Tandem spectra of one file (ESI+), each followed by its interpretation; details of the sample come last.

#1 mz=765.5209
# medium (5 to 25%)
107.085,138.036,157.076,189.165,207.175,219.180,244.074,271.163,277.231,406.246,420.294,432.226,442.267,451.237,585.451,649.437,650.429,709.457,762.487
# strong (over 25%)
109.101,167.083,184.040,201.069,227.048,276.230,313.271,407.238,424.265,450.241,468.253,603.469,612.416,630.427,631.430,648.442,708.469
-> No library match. No formula scored well. Precursor loses C4H8 to 709.457, C6H10O5 to 603.469. Fragments with one fitting formula: 157.076 C10H9N2+, 109.101 C8H13+. RT = 7.5 min

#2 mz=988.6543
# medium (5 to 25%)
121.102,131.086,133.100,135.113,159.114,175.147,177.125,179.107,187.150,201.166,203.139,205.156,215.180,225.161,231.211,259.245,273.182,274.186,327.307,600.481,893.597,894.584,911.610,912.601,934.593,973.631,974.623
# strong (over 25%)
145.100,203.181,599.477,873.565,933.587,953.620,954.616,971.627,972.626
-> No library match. No formula scored well. Precursor loses NH3 to 971.627, H2O + NH3 to 953.620. Fragments with one fitting formula: 131.086 C10H11+, 121.102 C9H13+. RT = 7.5 min

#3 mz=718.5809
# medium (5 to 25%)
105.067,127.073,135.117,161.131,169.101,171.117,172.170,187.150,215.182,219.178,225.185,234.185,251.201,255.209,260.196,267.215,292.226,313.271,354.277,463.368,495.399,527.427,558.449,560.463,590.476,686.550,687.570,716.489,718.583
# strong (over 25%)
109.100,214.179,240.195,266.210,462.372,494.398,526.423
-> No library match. No formula scored well. Fragments with one fitting formula: 171.117 C13H15+, 169.101 C13H13+, 135.117 C10H15+. RT = 7.5 min

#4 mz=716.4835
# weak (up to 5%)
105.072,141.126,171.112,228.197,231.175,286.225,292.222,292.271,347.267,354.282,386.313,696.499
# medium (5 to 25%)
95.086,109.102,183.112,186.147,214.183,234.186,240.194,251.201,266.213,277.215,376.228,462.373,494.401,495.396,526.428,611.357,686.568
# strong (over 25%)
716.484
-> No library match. No formula scored well. Fragments with one fitting formula: 109.102 C8H13+, 95.086 C7H11+. RT = 7.6 min

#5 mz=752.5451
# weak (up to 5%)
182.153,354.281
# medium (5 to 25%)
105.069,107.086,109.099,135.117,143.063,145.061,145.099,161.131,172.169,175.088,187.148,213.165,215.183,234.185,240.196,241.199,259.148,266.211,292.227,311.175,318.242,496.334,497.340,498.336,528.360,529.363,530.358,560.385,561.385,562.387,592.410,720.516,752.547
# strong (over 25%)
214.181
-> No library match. No formula scored well. Fragments with one fitting formula: 135.117 C10H15+, 107.086 C8H11+. RT = 7.6 min

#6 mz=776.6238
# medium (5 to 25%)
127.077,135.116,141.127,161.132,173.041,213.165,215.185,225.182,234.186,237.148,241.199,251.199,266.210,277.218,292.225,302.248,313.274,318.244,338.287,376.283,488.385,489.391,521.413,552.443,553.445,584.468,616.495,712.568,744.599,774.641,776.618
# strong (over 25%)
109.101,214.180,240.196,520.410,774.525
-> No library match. No formula scored well. Precursor loses CH4O to 744.599. Fragments with one fitting formula: 109.101 C8H13+. RT = 7.7 min

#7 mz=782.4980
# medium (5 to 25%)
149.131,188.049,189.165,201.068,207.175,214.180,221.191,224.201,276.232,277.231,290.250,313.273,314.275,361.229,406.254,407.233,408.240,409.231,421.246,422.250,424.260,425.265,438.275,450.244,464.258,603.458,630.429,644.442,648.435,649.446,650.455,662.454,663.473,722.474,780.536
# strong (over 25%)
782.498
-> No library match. No formula scored well. Precursor loses C2H4O2 to 722.474, C5H8O4 to 650.455. RT = 7.7 min

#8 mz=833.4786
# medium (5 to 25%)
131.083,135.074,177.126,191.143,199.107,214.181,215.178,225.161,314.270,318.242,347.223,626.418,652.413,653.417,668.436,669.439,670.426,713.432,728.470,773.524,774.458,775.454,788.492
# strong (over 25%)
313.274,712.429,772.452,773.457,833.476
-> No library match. No formula scored well. Precursor loses C2H4O2 to 773.457, C6H12O6 to 653.417. RT = 7.9 min

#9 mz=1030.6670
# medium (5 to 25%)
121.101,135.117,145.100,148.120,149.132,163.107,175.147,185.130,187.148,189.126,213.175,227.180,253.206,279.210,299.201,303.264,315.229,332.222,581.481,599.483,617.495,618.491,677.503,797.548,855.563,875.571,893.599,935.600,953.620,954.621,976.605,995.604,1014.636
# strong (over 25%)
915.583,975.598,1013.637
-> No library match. No formula scored well. Precursor loses NH3 to 1013.637. Fragments with one fitting formula: 163.107 C6H15N2O3+, 135.117 C10H15+, 121.101 C9H13+. RT = 8.4 min

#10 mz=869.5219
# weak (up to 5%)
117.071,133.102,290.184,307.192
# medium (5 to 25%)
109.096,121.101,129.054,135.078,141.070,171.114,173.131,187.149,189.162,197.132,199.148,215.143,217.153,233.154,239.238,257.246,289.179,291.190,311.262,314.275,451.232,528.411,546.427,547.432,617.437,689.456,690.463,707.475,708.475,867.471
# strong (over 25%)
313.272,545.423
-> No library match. No formula scored well. Precursor loses C6H12O6 to 689.456. Fragments with one fitting formula: 141.070 C11H9+, 121.101 C9H13+. RT = 8.5 min

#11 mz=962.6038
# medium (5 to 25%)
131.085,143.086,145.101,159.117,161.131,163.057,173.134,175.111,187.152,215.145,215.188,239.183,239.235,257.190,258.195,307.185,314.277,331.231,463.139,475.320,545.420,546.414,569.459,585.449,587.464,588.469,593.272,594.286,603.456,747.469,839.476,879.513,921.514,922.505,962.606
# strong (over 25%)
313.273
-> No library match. No formula scored well. Fragments with one fitting formula: 159.117 C12H15+, 145.101 C11H13+, 143.086 C11H11+. RT = 8.6 min

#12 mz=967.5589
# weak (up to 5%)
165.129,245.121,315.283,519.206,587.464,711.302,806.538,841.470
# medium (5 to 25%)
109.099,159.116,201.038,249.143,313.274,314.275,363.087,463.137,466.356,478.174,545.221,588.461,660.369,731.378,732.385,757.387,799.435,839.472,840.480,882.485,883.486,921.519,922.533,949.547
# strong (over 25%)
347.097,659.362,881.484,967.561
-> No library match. No formula scored well. Precursor loses H2O to 949.547, CH3NO to 922.533, C2H6O to 921.519. Fragments with one fitting formula: 159.116 C12H15+. RT = 8.6 min

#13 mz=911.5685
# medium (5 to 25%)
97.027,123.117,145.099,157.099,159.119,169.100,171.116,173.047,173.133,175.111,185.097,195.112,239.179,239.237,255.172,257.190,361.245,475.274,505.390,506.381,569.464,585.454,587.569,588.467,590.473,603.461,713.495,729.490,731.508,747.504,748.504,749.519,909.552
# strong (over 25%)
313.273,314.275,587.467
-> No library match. No formula scored well. Fragments with one fitting formula: 173.133 C13H17+, 123.117 C9H15+. RT = 8.6 min

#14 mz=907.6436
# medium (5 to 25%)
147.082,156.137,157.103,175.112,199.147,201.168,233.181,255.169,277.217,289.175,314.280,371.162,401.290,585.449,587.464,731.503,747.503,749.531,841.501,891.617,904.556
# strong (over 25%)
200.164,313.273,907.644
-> Ion formula probably C52H92O10P+. Much of the strong signal is not assigned to this ion. RT = 8.8 min

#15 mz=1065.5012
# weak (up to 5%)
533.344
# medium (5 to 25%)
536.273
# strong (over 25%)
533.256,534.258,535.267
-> Ion formula probably C66H65N8O6+. Another ion of the same compound would help confirm this. Much of the strong signal is not assigned to this ion. RT = 8.8 min

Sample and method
Sample origin: Cyanobacteria
Instrument: maXis
Dataset: Cyanobacteria Plate 32 33 34
Keywords: cyanobacterial extracts
